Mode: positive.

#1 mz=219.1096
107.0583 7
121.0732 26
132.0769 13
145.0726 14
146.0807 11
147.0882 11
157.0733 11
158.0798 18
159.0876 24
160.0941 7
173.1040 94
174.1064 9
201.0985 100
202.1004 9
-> Best ion formula, uncertain: C12H15N2O2+. Another ion of the same compound would help confirm this. Observed at 3.7 min.

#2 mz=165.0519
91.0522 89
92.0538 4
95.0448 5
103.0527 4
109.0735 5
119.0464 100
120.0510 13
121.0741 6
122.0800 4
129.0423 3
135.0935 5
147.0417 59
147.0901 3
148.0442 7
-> Mass differences fit H2O to 147.0417, CH2O2 to 119.0464, C2H2O3 to 91.0522. Formula: undetermined. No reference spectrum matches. Observed at 3.3 min.

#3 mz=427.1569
81.0316 11 C5H5O+
85.0267 24 C4H5O2+
99.0418 27 C3H8NaO2+
103.0367 41
109.0264 23 C6H5O2+
121.0625 100
122.0658 10
127.0363 95 C4H8NaO3+
128.0388 7
145.0468 7 C4H10NaO4+
175.0722 3
187.0580 5 C8H11O5+
229.0817 4
-> Best ion formula, uncertain: C18H28NaO10+. This scan alone may not settle the call. Observed at 3.6 min.

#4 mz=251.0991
128.1044 6
145.0723 29
146.0780 10
161.1031 9
163.0847 20 C9H11N2O+ (loss of C3H4O3)
173.1079 7
178.0710 32 C9H10N2O2+•
186.0857 8
191.0787 28 C10H11N2O2+ (loss of C2H4O2)
207.1079 10
209.0882 100
210.0893 9
219.0733 19 C11H11N2O3+ (loss of CH4O)
237.0804 15
-> C12H15N2O4+; most likely C12H14N2O4 as [M+H]+. No structure assigned. Observed at 3.4 min.
Chance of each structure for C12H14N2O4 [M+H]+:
- COC(=O)c1cc(N2CCCC2C(=O)O)ccn1 0.17
- COC(=O)c1ccc(N2CCCC2C(=O)O)cn1 (in silico) 0.13
- none of these 0.70

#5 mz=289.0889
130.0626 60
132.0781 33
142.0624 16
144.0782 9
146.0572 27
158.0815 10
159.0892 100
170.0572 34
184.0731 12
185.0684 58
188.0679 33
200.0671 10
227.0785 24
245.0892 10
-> Probably not a sample metabolite as such: calcium adduct ion, CaC7H20N3O5Na+. Observed at 3.6 min.

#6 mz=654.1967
97.0261 91
106.0261 10
124.0364 15
127.0362 12
220.0570 100 C11H10NO4+
221.0598 13
238.0671 45 C11H12NO5+
254.0620 12 C11H12NO6+
382.1081 10 C17H20NO9+
400.1201 24 C17H22NO10+
482.1612 10 C22H28NO11+ (loss of C7H8O5)
526.1489 8 C23H28NO13+ (loss of C6H8O3)
544.1606 63 C23H30NO14+ (loss of C6H6O2)
545.1636 18
-> Best ion formula, uncertain: C29H36NO16+. Observed at 3.5 min.

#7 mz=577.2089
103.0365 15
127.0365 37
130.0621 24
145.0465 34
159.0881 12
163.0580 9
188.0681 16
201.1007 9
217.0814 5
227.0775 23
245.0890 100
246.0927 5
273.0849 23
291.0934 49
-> Composition C25H37O15+; not identified further. This scan alone may not settle the call. Observed at 3.6 min.

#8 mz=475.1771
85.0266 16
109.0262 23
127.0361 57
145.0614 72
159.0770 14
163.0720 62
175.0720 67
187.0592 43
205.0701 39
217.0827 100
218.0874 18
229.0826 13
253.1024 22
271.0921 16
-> Best ion formula, uncertain: C21H31O12+. This scan alone may not settle the call. Much of the strong signal is not assigned to this ion. Observed at 3.6 min.

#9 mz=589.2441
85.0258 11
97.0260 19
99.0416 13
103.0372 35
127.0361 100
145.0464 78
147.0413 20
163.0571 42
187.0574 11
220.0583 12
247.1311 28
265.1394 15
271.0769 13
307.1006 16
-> Mass differences fit C12H20O10 to 265.1394. Fragments with one fitting formula: 103.0372 C4H7O3+. Formula: undetermined. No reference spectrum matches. Observed at 3.5 min.

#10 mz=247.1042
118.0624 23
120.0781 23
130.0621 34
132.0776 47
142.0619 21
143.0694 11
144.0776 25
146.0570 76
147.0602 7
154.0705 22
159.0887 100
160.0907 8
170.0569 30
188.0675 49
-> Best ion formula, uncertain: C13H15N2O3+. Another ion of the same compound would help confirm this. Observed at 3.7 min.

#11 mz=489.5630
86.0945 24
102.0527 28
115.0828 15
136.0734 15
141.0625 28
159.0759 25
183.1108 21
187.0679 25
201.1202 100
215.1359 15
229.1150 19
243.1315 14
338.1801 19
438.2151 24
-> Fragments with one fitting formula: 86.0945 C5H12N+. Often a marker: 86.0945 (leucine or isoleucine immonium); isomers are possible. Formula: undetermined. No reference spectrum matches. Observed at 3.3 min.

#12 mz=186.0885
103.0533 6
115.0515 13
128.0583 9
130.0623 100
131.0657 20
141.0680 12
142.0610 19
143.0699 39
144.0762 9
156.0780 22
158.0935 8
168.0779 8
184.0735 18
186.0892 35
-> Mass differences fit CH2O to 156.0780, CH3NO to 141.0680. Fragments with one fitting formula: 141.0680 C11H9+, 103.0533 C8H7+. Formula: undetermined. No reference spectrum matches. Observed at 3.6 min.

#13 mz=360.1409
120.0777 17
123.0404 15
130.0630 8 C9H8N+
163.0351 9
163.0737 14 C10H11O2+ (loss of C9H11NO4)
179.0654 13
190.0826 22
191.0673 100 C11H11O3+ (loss of C8H11NO3)
192.0697 16
208.0936 87 C11H14NO3+ (loss of C8H8O3)
209.0983 12
216.1187 63
239.1385 9
315.1663 10
-> C19H22NO6+; most likely C19H21NO6 as [M+H]+. No structure assigned. This scan alone may not settle the call. Observed at 3.4 min.
Chance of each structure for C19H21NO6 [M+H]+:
- Oc1ccc(C2Oc3cc(O)c(C4CCCN4)c(O)c3CC2O)cc1O (in silico) 0.09
- Oc1ccc(C2Oc3c(c(O)cc(O)c3C3CCCN3)CC2O)cc1O (in silico) 0.03
- none of these 0.88

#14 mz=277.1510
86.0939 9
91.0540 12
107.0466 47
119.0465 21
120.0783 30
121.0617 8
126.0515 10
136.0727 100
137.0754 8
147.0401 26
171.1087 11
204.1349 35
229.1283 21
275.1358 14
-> Composition C15H21N2O3+; not identified further. This scan alone may not settle the call. Much of the strong signal is not assigned to this ion. Observed at 3.5 min.

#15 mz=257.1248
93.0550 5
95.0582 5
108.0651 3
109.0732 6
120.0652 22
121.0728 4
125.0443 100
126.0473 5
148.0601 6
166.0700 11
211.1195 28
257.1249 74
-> Best ion formula, uncertain: C15H17N2O2+. This scan alone may not settle the call. Much of the strong signal is not assigned to this ion. Observed at 3.5 min.

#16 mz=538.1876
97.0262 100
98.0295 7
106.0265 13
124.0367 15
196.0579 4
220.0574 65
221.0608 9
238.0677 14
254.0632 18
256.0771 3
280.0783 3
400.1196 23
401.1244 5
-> Composition C25H32NO12+; not identified further. Observed at 3.6 min.

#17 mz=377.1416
120.0786 9 C8H10N+
123.0406 8
150.0884 8
163.0348 5
172.0833 17
198.0630 6 C11H8N3O+ (loss of C6H13NO5)
200.0799 6 C11H10N3O+ (loss of C6H11NO5)
204.0999 7 C12H14NO2+ (loss of C5H7N3O4)
216.0732 10 C11H10N3O2+ (loss of C6H11NO4)
222.1086 8
243.0840 100
244.0845 12
359.1296 5 C17H19N4O5+ (loss of H2O)
377.1408 34 C17H21N4O6+ precursor
-> Likely Riboflavin, Cc1cc2nc3c(=O)[nH]c(=O)nc-3n(CC(O)C(O)C(O)CO)c2cc1C (C17H20N4O6, [M+H]+). Likely class: Pteridines and derivatives. Observed at 3.3 min.
Chance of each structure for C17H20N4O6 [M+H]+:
- Riboflavin, Cc1cc2nc3c(=O)[nH]c(=O)nc-3n(CC(O)C(O)C(O)CO)c2cc1C 0.89
- none of these 0.11

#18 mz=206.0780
107.0585 8
117.0546 10 C5H9O3+ (loss of C4H4NNa)
121.0732 8
144.0667 8
145.0726 16
150.0897 8
159.0885 45
160.0755 7
160.0918 9
178.0830 100 C8H13NNaO2+ (loss of CO)
179.0857 9
187.0819 29
188.0691 10
206.0777 13 C9H13NNaO3+ precursor
-> Best ion formula, uncertain: C9H13NNaO3+. Observed at 3.3 min.

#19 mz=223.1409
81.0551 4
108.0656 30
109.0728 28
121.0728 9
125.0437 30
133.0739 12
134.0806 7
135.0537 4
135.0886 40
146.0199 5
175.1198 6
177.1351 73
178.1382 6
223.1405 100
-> Best ion formula, uncertain: C12H19N2O2+. This scan alone may not settle the call. Observed at 3.4 min.

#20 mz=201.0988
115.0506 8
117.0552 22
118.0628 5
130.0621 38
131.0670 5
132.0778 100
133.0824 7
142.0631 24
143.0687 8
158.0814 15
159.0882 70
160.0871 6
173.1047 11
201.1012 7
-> Mass differences fit CO to 173.1047, C2H2O to 159.0882. Formula: undetermined. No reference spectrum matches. Observed at 3.7 min.

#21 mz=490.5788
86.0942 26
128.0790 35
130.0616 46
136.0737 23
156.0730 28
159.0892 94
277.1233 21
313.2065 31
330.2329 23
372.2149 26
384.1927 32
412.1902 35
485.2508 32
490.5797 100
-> Formula: undetermined. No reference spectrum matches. Observed at 3.3 min.

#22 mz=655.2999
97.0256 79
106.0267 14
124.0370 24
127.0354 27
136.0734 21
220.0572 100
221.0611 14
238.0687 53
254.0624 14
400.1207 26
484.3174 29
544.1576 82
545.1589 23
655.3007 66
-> Best ion formula, uncertain: C30H44N6NaO9+. Another ion of the same compound would help confirm this. Observed at 3.5 min.

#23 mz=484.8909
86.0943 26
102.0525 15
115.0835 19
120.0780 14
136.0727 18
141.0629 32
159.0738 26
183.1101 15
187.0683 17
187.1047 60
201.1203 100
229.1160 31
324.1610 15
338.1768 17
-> Formula: undetermined. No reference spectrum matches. Observed at 3.3 min.

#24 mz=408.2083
84.0425 12 C4H6NO+
86.0945 73 C5H12N+
102.0516 16
120.0782 80
121.0794 7
166.0829 100
167.0888 10
215.1356 60 C10H19N2O3+ (loss of C10H11NO3)
216.1373 9
231.1095 64 C13H15N2O2+ (loss of C7H15NO4)
232.1120 8
243.1312 20 C11H19N2O4+ (loss of C9H11NO2)
277.1141 83 C14H17N2O4+ (loss of C6H13NO2)
278.1180 10
-> C20H30N3O6+; most likely C20H29N3O6 as [M+H]+. No structure assigned. Observed at 3.7 min.
Chance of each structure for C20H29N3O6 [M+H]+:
- Ile-Glu-Phe, CCC(C)C(N)C(=O)NC(CCC(=O)O)C(=O)NC(Cc1ccccc1)C(=O)O 0.17
- Leu-Glu-Phe, CC(C)CC(N)C(=O)NC(CCC(=O)O)C(=O)NC(Cc1ccccc1)C(=O)O 0.13
- none of these 0.70

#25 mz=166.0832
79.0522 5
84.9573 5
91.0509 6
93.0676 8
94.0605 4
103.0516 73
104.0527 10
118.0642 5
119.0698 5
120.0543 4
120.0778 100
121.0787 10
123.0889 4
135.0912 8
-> Mass differences fit CH2O2 to 120.0778. Fragments with one fitting formula: 119.0698 C5H11O3+. Formula: undetermined. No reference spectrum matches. Observed at 3.4 min.

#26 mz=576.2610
103.0364 27
127.0363 98 C4H5N3O2+•
145.0466 100
163.0606 29 C7H7N4O+
169.1306 85
197.1243 24 C8H15N5O+•
205.0700 16
217.0822 45 C11H11N3O2+•
271.0775 22
278.1089 27
289.0875 20
296.1192 50
307.0981 40
367.1937 20
-> C27H38N5O9+; most likely C27H37N5O9 as [M+H]+. No structure assigned. This scan alone may not settle the call. Observed at 3.5 min.

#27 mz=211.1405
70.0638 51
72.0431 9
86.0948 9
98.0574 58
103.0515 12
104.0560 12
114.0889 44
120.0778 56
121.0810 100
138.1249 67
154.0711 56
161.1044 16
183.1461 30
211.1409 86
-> Mass differences fit CO to 183.1461, C3H9NO2 to 120.0778. Fragments with one fitting formula: 86.0948 C5H12N+, 72.0431 C3H6NO+, 70.0638 C4H8N+. Often a marker: 70.0638 (proline immonium); isomers are possible. Formula: undetermined. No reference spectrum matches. Observed at 3.4 min.

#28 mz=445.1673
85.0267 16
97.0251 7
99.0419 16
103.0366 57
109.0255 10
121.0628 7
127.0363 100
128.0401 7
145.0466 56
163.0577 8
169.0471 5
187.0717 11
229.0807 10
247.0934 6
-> Best ion formula, uncertain: C20H29O11+. This scan alone may not settle the call. Much of the strong signal is not assigned to this ion. Observed at 3.6 min.

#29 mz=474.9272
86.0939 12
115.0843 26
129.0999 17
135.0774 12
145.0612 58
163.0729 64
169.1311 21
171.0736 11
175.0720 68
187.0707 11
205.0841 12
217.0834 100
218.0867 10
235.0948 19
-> Formula: undetermined. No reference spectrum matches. Observed at 3.4 min.

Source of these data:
Source given for the study: food metagenome
Instrument: maXis
Run details: extract: ethanol-water (19:1); food category: food_source_complex; material: MMs_Peanut_Chocolate_Candies; method: C18 reverse phase UHPLC, ESI positive, Bruker maXis impact HD; setting: solid material, frozen
Data set: GFOP - Food - Beverage - Data set 1
Accession: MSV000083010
